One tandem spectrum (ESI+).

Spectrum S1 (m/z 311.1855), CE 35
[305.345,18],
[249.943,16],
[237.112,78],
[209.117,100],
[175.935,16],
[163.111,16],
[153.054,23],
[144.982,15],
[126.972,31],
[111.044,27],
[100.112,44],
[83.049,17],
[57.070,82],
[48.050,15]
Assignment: Tentative composition C17H27O5+. This spectrum alone may not be enough to confirm it. Observed at 0.1 min.
Assigned peaks: 237.112 C13H17O4+ (C4H10O lost); 209.117 C12H17O3+ (C5H10O2 lost); 163.111 C11H15O+ (C6H12O4 lost); 153.054 C8H9O3+ (C9H18O2 lost); 111.044 C6H7O2+; 83.049 C5H7O+; 57.070 C4H9+

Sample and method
Species: Homo sapiens
MS platform: Thermo Orbitrap Fusion Lumos Tribrid
Method: HILIC positive mode
Material: CAR-T cells
Treatment: untreated control
Health: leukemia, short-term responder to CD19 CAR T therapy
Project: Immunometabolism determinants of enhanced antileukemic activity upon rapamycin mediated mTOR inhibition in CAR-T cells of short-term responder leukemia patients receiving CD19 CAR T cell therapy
